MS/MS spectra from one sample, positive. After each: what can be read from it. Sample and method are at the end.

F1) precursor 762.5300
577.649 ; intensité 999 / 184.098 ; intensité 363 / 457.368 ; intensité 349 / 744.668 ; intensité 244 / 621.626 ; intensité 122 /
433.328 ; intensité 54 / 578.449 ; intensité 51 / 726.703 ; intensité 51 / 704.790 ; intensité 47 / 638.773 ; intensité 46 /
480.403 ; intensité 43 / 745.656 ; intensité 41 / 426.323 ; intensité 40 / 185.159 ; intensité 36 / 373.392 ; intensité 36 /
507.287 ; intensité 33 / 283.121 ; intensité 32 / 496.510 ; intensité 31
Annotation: Ion formula probably C40H77NO10P+. A better scan would help confirm this. Some main peaks are unassigned, so the spectrum may be mixed. It comes off at 2421 s.

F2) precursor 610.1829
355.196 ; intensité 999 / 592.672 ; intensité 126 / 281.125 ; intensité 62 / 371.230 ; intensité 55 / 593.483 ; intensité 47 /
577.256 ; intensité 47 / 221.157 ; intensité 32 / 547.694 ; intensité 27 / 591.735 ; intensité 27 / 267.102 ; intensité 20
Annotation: Likely siloxane background ion. A better scan would help confirm this. (p = 0.93). It comes off at 2422 s.

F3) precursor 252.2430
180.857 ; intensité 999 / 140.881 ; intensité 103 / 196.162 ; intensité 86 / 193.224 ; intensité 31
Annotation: Ion formula C15H30N3+; adduct and structure open. A better scan would help confirm this. Some main peaks are unassigned, so the spectrum may be mixed. It comes off at 2424 s.

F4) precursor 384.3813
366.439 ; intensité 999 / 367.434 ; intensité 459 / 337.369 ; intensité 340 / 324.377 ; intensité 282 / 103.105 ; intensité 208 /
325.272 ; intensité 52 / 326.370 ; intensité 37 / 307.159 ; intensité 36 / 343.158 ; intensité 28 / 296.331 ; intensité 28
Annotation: Ion formula C24H50NO2+; adduct and structure open. A better scan would help confirm this. Some main peaks are unassigned, so the spectrum may be mixed. It comes off at 2431 s.

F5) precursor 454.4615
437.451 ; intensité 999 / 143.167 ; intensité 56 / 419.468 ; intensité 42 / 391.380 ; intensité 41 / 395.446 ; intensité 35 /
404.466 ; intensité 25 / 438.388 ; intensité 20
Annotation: Ion formula C29H60NO2+; adduct and structure open. A better scan would help confirm this. Some main peaks are unassigned, so the spectrum may be mixed. It comes off at 2433 s.

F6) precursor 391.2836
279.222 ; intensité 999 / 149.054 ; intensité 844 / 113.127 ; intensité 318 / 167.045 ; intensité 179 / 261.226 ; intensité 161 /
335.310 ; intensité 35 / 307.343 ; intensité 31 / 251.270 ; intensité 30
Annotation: Ion formula probably C24H39O4+. A better scan would help confirm this. Some main peaks are unassigned, so the spectrum may be mixed. It comes off at 2435 s.

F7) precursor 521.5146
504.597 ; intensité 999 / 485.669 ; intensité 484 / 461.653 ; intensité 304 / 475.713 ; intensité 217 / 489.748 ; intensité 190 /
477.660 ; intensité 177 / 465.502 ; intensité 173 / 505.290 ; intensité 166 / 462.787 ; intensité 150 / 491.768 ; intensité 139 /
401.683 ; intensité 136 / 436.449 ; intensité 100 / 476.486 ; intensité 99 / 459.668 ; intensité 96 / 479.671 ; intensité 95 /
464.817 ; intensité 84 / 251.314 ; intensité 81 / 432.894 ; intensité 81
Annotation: Likely inorganic or metal-containing ion. (p = 0.65). It comes off at 2451 s.

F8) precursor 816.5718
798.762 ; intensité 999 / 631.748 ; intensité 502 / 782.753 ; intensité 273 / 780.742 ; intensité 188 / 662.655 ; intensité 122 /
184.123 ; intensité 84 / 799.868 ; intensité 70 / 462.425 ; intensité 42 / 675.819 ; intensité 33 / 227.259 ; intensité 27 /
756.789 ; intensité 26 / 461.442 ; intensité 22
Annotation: Ion formula probably C44H83NO10P+. A better scan would help confirm this. Some main peaks are unassigned, so the spectrum may be mixed. It comes off at 2454 s.

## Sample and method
Organism or sample type: Homo sapiens
MS platform: LTQ Orbitrap Velos
Study design: Lipidomics of primary human airway epithelial cells infected with icMERS-CoV or mock-infected, sampled over a 0-48 h time course. The study asks how the host lipid profile changes during coronavirus infection.
Material: primary human airway epithelial cells
Method: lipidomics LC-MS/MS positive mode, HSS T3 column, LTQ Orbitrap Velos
Time: 0 h
Treatment: mock infection
Title: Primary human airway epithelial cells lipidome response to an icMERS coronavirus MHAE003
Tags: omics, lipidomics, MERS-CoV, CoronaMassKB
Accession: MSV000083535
